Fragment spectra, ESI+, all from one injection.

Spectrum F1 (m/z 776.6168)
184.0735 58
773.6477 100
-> Best ion formula, uncertain: C43H87NO8P+. Much of the strong signal is not assigned to this ion. Elutes at 7.7 min.

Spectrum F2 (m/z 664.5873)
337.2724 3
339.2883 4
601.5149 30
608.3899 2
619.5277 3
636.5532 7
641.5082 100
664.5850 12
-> Best ion formula, uncertain: C41H78NO5+. This scan alone may not settle the call. Much of the strong signal is not assigned to this ion. Elutes at 7.8 min.

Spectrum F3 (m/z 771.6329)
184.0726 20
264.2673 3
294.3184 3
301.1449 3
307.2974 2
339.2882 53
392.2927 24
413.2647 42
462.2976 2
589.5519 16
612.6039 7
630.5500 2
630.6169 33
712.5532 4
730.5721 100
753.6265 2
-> Best ion formula, uncertain: C44H88N2O6P+. Elutes at 7.9 min.

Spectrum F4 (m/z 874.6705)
184.0735 77 C5H15NO4P+
787.6627 8
795.6647 5
813.6777 98
816.6291 3
816.6834 5
874.6611 100 precursor
-> Likely formula C52H92NO7P ([M+H]+, ion C52H93NO7P+). (p = 0.78). Elutes at 7.9 min.

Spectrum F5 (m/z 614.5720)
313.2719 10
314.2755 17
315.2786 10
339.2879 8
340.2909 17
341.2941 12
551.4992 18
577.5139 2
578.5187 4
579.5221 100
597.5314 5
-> Ion formula C37H76NO5+; adduct and structure open. Elutes at 8.0 min.

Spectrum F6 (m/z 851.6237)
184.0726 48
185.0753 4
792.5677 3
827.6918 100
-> Best ion formula, uncertain: C48H88N2O8P+. Elutes at 8.2 min.

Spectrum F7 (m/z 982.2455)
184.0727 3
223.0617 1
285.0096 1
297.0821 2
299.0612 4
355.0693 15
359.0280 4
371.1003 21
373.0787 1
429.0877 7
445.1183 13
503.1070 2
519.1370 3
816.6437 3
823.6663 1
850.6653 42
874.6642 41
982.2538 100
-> Reads as siloxane background ion. This scan alone may not settle the call. (p = 0.91). Elutes at 8.3 min.

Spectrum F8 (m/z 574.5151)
147.0432 15 C9H7O2+
149.0249 3
165.0536 23 C9H9O3+
167.0331 2
203.1044 14
221.1157 29 C13H17O3+
259.1676 33 C17H23O2+
277.1769 5
383.3300 6
391.2810 12
436.3351 14
473.3972 11 C31H53O3+
529.4582 100 C35H61O3+ (C2H7N lost)
574.5098 3
-> Likely formula C37H64O3 ([M+NH4]+, ion C37H68NO3+). (p = 0.79). Elutes at 8.4 min.
Ranked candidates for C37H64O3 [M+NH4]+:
- CCCCCCCCCCCCCCCCCCCCOC(=O)C=Cc1cc(C(C)(C)C)c(O)c(C(C)(C)C)c1 (in silico), p=0.20
- other, p=0.80

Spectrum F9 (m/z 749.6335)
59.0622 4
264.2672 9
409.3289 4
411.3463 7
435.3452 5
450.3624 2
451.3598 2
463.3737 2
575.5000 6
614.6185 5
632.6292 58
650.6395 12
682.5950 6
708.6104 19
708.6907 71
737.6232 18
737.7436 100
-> Best ion formula, uncertain: C45H85N2O6+. Another ion of the same compound would help confirm this. Much of the strong signal is not assigned to this ion. Elutes at 9.0 min.

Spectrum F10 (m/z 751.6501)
59.0621 5
437.3613 3
439.3768 30 C27H51O4+
463.3782 3
465.3878 5 C24H53N2O6+
491.4079 11
493.4186 3
519.4378 59
523.4645 4
524.4728 7
547.4667 9 C30H63N2O6+
575.5015 7
716.5796 3
734.6408 6
736.6378 100 C44H84N2O6+•
747.6332 71
751.6572 10 precursor
-> Best ion formula, uncertain: C45H87N2O6+. Another ion of the same compound would help confirm this. (p = 0.75). Elutes at 9.3 min.

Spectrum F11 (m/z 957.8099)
59.0627 3
577.5151 17 C37H69O4+
597.4803 2
599.4987 3 C39H67O4+
601.5143 15 C39H69O4+
603.5289 2
615.4951 15 C39H67O5+
617.5099 17 C39H69O5+
623.4999 3
856.7077 2
879.7372 26 C57H99O6+ (C3H10O2 lost)
897.7454 9
914.7734 70
957.8137 100 precursor
-> Best ion formula, uncertain: C60H109O8+. (p = 0.76). Elutes at 9.4 min.
Ranked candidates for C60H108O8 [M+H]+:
- Anhydrosorbitol trioleate, CCCCCCCCC=CCCCCCCCC(=O)OCC(OC(=O)CCCCCCCC=CCCCCCCCC)C1OCC(O)C1OC(=O)CCCCCCCC=CCCCCCCCC, p=0.39
- other, p=0.61

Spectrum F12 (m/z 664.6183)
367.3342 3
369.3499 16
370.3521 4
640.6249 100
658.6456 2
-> Tentative formulas, best first: C42H82NO4+ 0.30. Elutes at 9.4 min.

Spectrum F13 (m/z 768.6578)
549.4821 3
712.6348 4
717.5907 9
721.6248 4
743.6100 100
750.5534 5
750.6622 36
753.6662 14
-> Best ion formula, uncertain: C53H86NO2+. This scan alone may not settle the call. Much of the strong signal is not assigned to this ion. Elutes at 9.6 min.

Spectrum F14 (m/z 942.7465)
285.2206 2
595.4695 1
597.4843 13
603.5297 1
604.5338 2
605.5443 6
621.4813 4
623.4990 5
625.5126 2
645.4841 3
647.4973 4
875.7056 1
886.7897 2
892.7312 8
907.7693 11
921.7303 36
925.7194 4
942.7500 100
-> Best ion formula, uncertain: C61H100NO6+. Elutes at 9.7 min.

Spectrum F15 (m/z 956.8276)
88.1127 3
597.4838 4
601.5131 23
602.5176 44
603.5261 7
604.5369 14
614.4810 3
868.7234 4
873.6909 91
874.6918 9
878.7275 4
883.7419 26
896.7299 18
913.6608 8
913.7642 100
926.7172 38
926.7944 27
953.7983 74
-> Best ion formula, uncertain: C60H110NO7+. Another ion of the same compound would help confirm this. Elutes at 9.9 min.

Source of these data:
Sample metadata: run type: pooled QC
Study: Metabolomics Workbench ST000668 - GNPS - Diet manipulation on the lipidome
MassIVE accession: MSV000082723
